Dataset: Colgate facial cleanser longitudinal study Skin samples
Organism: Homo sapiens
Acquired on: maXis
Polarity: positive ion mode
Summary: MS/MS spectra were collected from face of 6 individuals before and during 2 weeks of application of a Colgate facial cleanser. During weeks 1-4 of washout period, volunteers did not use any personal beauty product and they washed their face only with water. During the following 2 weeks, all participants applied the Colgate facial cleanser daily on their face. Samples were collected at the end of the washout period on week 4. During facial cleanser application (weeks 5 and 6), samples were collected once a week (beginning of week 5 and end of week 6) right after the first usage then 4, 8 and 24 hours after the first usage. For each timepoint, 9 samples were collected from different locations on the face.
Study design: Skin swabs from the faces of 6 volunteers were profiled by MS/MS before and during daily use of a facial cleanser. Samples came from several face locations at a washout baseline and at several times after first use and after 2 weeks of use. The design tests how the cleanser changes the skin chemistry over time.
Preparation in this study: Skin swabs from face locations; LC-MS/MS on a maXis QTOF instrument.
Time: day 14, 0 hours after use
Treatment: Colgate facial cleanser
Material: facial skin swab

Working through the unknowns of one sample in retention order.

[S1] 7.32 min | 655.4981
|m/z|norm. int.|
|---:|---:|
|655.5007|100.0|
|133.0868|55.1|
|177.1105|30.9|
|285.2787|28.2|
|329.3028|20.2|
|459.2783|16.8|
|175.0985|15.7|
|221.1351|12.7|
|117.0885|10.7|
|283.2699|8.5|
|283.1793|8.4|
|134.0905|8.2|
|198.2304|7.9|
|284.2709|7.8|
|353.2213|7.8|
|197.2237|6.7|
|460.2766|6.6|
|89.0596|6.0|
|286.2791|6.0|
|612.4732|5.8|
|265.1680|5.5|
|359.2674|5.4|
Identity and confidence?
Ion C34H71O11+, likely [M+H]+ of C34H70O11; structure open. Class: Organooxygen compounds.
Peaks: 89.0596 C4H9O2+; 133.0868 C6H13O3+; 177.1105 C8H17O4+; 285.2787 C18H37O2+; 329.3028 C20H41O3+; 459.2783 C20H43O11+; 655.5007 C34H71O11+ precursor
Structure candidates for C34H70O11 [M+H]+, most likely first: CCCCCCCCCCCCCCOCCOCCOCCOCCOCCOCCOCCOCCOCCOCCO 38%; other 62%

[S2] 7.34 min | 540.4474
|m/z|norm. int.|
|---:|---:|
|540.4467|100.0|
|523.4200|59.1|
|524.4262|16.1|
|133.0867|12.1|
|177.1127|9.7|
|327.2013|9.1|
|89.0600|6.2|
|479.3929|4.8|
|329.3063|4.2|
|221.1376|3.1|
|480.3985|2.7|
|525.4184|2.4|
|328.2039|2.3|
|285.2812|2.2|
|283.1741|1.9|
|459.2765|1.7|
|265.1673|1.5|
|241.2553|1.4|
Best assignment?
[M+NH4]+ of C28H58O8; a weak lead is CCCCCCCCCCCCCCOCCOCCOCCOCCOCCOCCOCCO or something close to it.
Peaks: 327.2013 C14H31O8+; 479.3929 C26H55O7+; 523.4200 C28H59O8+; 540.4467 C28H62NO8+ precursor
Structure candidates for C28H58O8 [M+NH4]+, most likely first: CCCCCCCCCCCCCCOCCOCCOCCOCCOCCOCCOCCO 65%; other 35%

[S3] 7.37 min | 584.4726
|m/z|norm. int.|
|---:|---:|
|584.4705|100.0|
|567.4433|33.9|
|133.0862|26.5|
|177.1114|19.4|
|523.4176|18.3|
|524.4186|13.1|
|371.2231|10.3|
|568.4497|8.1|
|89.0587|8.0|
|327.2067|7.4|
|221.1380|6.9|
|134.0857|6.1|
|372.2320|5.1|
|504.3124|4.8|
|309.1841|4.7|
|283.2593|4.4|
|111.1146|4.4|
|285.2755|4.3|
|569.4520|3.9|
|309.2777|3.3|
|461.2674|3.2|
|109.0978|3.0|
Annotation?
Ion formula probably C30H66NO9+.
Peaks: 89.0587 C4H9O2+; 133.0862 C6H13O3+; 177.1114 C8H17O4+; 221.1380 C10H21O5+; 309.2777 C20H37O2+; 523.4176 C28H59O8+; 524.4186 C27H58NO8+; 567.4433 C30H63O9+

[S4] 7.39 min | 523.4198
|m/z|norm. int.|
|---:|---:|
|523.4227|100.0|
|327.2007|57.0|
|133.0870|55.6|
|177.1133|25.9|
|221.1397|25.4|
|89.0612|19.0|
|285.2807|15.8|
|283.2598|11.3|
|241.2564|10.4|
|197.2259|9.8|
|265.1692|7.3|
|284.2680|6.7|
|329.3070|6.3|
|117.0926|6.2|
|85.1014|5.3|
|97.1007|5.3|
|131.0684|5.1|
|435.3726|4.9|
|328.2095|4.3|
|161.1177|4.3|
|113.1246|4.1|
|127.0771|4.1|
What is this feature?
Ion C28H59O8+, likely [M+H]+ of C28H58O8; structure open. Class: Organooxygen compounds.
Peaks: 85.1014 C6H13+; 97.1007 C7H13+; 161.1177 C8H17O3+; 197.2259 C14H29+; 285.2807 C18H37O2+; 327.2007 C14H31O8+; 329.3070 C20H41O3+; 523.4227 C28H59O8+ precursor
Structure candidates for C28H58O8 [M+H]+, most likely first: CCCCCCCCCCCCCCOCCOCCOCCOCCOCCOCCOCCO 38%; CCCCCCCCOCCOCCOCCOCCOCCOCCOCCOCCCCCC 5%; CC(C)(C)OCCCCCCCCCCCCOCCOCCOCCOCCOCCOCCO 4%; other 53%

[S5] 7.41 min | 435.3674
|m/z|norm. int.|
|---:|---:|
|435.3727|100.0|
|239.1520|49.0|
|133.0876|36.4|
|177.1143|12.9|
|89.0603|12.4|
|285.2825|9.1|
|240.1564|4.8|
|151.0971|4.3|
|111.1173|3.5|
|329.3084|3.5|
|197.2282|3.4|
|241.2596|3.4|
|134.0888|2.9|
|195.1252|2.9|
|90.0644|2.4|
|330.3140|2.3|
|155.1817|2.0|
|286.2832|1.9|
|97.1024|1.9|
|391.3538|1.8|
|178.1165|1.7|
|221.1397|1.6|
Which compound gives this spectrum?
Small ions: 111.1173 C8H15+, 89.0603 C4H9O2+. Commonly read as 89.0603 (polyethylene glycol unit), though other structures fit.

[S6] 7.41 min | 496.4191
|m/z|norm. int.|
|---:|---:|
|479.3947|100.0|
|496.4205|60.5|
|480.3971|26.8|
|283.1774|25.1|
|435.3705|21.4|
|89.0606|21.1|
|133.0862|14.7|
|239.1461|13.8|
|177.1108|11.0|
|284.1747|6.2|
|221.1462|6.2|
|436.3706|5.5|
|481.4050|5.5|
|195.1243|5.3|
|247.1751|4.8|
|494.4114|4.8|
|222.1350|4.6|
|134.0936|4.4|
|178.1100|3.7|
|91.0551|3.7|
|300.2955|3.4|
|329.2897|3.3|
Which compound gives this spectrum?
[M+NH4]+ of C26H54O7; a weak lead is 3,6,9,12,15,18-Hexaoxadotriacontan-1-ol, CCCCCCCCCCCCCCOCCOCCOCCOCCOCCOCCO or something close to it. Class: Organooxygen compounds.
Peaks: 222.1350 C9H20NO5+; 435.3705 C24H51O6+; 479.3947 C26H55O7+; 496.4205 C26H58NO7+ precursor
Structure candidates for C26H54O7 [M+NH4]+, most likely first: 3,6,9,12,15,18-Hexaoxadotriacontan-1-ol, CCCCCCCCCCCCCCOCCOCCOCCOCCOCCOCCO 63%; other 37%

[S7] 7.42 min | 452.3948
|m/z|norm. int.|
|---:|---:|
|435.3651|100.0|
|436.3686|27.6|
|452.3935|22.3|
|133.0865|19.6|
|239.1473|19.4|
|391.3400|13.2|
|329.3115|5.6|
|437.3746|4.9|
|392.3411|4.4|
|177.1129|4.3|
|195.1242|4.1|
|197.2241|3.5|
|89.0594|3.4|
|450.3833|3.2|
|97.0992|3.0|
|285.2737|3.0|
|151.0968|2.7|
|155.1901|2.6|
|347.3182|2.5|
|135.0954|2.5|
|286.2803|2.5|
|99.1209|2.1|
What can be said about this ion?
[M+NH4]+ of C24H50O6; a weak lead is CCCCCCCCCCCCCCOCCOCCOCCOCCOCCO or something close to it. Class: Organooxygen compounds.
Peaks: 239.1473 C10H23O6+; 391.3400 C22H47O5+; 435.3651 C24H51O6+; 452.3935 C24H54NO6+ precursor
Structure candidates for C24H50O6 [M+NH4]+, most likely first: CCCCCCCCCCCCCCOCCOCCOCCOCCOCCO 64%; other 36%

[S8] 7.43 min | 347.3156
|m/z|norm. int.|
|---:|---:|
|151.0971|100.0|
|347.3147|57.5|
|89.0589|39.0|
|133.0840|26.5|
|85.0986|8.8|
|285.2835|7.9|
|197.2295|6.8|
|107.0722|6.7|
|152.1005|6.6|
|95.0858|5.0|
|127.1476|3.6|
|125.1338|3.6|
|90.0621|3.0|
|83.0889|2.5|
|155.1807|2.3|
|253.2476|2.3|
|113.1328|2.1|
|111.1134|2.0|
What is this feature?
Ion C20H43O4+, likely [M+H]+ of C20H42O4; structure open. This scan alone may not settle the call.
Peaks: 95.0858 C7H11+; 151.0971 C6H15O4+; 347.3147 C20H43O4+ precursor
Structure candidates for C20H42O4 [M+H]+, most likely first: 2-[2-(2-tetradecoxyethoxy)ethoxy]ethanol, CCCCCCCCCCCCCCOCCOCCOCCO 31%; 2-[2-(2-tetradecan-2-yloxyethoxy)ethoxy]ethanol, CCCCCCCCCCCCC(C)OCCOCCOCCO 3%; 2-[2-(2-tetradecan-7-yloxyethoxy)ethoxy]ethanol, CCCCCCCC(CCCCCC)OCCOCCOCCO 3%; other 63%

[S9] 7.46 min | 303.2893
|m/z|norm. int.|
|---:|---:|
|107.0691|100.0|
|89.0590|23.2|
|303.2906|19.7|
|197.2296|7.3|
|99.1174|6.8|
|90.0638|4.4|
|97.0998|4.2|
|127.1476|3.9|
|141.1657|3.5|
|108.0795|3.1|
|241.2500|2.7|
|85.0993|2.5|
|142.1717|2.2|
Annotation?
[M+H]+ of C18H38O3; a weak lead is 2-(2-tetradecoxyethoxy)ethanol, CCCCCCCCCCCCCCOCCOCCO or something close to it.
Peaks: 97.0998 C7H13+; 99.1174 C7H15+; 107.0691 C4H11O3+; 303.2906 C18H39O3+ precursor
Structure candidates for C18H38O3 [M+H]+, most likely first: 2-(2-tetradecoxyethoxy)ethanol, CCCCCCCCCCCCCCOCCOCCO 51%; other 49%

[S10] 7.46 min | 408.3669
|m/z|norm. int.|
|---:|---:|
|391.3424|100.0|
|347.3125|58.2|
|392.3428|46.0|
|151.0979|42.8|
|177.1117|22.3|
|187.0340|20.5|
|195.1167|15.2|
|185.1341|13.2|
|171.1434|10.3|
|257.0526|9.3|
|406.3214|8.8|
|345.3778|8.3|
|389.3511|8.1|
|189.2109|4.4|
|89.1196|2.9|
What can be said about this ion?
[M+NH4]+ of C22H46O5; a weak lead is 2-[2-[2-(2-tetradecoxyethoxy)ethoxy]ethoxy]ethanol, CCCCCCCCCCCCCCOCCOCCOCCOCCO or something close to it. Class: Organooxygen compounds.
Peaks: 347.3125 C20H43O4+; 391.3424 C22H47O5+
Structure candidates for C22H46O5 [M+NH4]+, most likely first: 2-[2-[2-(2-tetradecoxyethoxy)ethoxy]ethoxy]ethanol, CCCCCCCCCCCCCCOCCOCCOCCOCCO 55%; other 45%

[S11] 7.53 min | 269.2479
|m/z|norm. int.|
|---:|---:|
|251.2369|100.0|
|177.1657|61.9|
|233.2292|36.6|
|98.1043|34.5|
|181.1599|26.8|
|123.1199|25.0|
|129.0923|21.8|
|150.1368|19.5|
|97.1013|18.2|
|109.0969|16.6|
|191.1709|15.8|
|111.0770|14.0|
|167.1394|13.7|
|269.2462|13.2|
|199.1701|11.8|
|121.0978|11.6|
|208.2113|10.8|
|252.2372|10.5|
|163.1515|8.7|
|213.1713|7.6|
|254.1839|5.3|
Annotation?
Ion C17H33O2+, likely [M+H]+ of C17H32O2; structure open.

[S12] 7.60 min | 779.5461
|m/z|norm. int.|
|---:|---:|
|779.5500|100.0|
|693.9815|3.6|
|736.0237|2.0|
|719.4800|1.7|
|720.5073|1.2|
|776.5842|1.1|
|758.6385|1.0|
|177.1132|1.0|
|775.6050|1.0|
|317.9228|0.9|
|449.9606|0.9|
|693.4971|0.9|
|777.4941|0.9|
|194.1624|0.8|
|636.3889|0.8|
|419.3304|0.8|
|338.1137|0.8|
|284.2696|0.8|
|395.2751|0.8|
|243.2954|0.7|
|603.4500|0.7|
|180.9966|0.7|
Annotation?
Ion formula probably C39H80NaO13+. Another ion of the same compound would help confirm this.

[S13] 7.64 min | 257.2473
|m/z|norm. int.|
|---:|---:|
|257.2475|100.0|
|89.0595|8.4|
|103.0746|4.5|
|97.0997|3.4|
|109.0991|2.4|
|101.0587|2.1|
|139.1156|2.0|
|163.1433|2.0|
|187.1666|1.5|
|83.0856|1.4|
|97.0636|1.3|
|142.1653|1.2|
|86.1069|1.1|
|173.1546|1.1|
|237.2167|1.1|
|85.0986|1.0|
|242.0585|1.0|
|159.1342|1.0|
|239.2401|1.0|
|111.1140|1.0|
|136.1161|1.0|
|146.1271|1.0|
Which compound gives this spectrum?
Ion C16H33O2+, likely [M+H]+ of C16H32O2; structure open.
Peaks: 83.0856 C6H11+; 97.0636 C6H9O+; 97.0997 C7H13+; 101.0587 C5H9O2+; 103.0746 C5H11O2+; 173.1546 C10H21O2+; 257.2475 C16H33O2+ precursor
Structure candidates for C16H32O2 [M+H]+, most likely first: Palmitic acid, CCCCCCCCCCCCCCCC(=O)O 10%; Methyl pentadecanoate, CCCCCCCCCCCCCCC(=O)OC 9%; other 81%

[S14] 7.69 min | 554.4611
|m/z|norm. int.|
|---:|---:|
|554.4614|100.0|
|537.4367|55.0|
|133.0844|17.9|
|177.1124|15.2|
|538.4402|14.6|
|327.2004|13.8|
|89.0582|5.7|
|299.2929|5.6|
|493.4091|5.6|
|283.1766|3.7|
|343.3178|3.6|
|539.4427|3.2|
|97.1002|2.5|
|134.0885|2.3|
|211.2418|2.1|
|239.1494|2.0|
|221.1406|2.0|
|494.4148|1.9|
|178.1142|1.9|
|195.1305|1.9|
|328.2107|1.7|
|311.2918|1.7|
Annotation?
[M+NH4]+ of C29H60O8; a weak lead is CCCCCCCCCCCCCCCOCCOCCOCCOCCOCCOCCOCCO or something close to it. Class: Organooxygen compounds.
Peaks: 97.1002 C7H13+; 299.2929 C19H39O2+; 327.2004 C14H31O8+; 493.4091 C27H57O7+; 537.4367 C29H61O8+; 554.4614 C29H64NO8+ precursor
Structure candidates for C29H60O8 [M+NH4]+, most likely first: CCCCCCCCCCCCCCCOCCOCCOCCOCCOCCOCCOCCO 66%; other 34%

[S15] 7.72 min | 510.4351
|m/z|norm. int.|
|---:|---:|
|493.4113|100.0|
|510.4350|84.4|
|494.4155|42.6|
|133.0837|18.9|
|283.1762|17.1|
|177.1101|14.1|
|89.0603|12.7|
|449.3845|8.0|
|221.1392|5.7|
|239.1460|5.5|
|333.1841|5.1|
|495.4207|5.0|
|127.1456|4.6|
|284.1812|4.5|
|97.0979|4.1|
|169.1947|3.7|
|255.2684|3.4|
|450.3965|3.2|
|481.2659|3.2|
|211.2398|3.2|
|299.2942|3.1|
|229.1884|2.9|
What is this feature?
Ion formula probably C27H60NO7+. Another ion of the same compound would help confirm this.
Peaks: 283.1762 C12H27O7+; 449.3845 C25H53O6+; 493.4113 C27H57O7+; 510.4350 C27H60NO7+ precursor

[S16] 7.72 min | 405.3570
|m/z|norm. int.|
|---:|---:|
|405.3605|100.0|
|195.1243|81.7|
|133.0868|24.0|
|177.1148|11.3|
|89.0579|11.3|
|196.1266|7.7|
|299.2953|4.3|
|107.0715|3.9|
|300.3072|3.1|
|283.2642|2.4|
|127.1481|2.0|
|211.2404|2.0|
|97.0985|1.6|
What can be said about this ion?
The ion is C23H49O5+. This scan alone may not settle the call.

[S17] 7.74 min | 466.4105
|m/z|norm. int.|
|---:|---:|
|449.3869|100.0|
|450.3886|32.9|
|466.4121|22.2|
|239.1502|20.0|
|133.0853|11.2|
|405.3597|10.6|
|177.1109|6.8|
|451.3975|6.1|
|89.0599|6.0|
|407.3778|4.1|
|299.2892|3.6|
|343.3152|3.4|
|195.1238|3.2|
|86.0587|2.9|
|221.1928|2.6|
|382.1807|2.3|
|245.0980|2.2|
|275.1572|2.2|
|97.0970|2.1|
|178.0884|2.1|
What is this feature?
Ion formula probably C25H56NO6+. Another ion of the same compound would help confirm this.

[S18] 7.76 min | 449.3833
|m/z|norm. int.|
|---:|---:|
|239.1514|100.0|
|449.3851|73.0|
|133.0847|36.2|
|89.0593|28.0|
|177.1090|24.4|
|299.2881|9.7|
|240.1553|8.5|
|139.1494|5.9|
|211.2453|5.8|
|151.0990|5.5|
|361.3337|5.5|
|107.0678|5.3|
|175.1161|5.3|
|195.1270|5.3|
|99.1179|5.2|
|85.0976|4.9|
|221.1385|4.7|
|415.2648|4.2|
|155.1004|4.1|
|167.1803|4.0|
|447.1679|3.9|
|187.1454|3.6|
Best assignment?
Ion formula probably C25H53O6+. This scan alone may not settle the call.

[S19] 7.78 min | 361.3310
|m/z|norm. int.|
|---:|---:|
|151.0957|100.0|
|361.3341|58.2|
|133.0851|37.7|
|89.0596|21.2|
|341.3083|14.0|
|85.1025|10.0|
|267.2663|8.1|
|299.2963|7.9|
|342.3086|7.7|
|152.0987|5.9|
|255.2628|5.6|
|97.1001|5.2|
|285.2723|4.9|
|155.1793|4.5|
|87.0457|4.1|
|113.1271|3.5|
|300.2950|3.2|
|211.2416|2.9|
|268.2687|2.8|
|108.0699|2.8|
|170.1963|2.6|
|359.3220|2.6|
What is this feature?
Small ions: 97.1001 C7H13+, 89.0596 C4H9O2+. Commonly read as 89.0596 (polyethylene glycol unit), though other structures fit.

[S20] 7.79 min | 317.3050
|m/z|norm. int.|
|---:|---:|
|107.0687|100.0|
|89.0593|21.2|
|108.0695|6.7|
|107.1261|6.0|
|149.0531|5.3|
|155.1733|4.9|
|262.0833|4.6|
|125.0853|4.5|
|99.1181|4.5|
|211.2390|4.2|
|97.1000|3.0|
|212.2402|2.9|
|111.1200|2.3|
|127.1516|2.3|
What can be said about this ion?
Ion formula probably C19H41O3+. This scan alone may not settle the call. Some main peaks are unassigned, so the spectrum may be mixed.

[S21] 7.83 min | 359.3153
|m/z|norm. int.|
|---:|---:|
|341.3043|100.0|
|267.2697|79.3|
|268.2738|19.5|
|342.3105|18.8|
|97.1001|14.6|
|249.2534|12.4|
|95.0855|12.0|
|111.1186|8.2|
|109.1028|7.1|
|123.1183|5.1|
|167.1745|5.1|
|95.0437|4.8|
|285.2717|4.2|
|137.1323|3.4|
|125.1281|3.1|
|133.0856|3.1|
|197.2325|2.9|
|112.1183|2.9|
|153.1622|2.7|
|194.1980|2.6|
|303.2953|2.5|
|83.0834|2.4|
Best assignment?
Likely the lipid MG 18:0 (C21H42O4, [M+H]+).
Peaks: 95.0855 C7H11+; 97.1001 C7H13+; 267.2697 C18H35O+; 341.3043 C21H41O3+

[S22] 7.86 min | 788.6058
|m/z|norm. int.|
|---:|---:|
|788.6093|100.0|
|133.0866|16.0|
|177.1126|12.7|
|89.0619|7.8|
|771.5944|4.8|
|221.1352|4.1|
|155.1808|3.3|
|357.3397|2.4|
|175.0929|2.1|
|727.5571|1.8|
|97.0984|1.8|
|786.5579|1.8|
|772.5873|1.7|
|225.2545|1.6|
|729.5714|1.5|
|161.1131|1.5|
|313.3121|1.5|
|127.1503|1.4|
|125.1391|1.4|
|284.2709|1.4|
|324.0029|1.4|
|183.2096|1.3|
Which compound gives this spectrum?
Ion C40H86NO13+, likely [M+NH4]+ of C40H82O13; structure open.
Peaks: 133.0866 C6H13O3+; 177.1126 C8H17O4+; 183.2096 C13H27+; 313.3121 C20H41O2+; 727.5571 C38H79O12+; 788.6093 C40H86NO13+ precursor
Structure candidates for C40H82O13 [M+NH4]+, most likely first: CCCCCCCCCCCCCCCCOCCOCCOCCOCCOCCOCCOCCOCCOCCOCCOCCOCCO 38%; other 62%
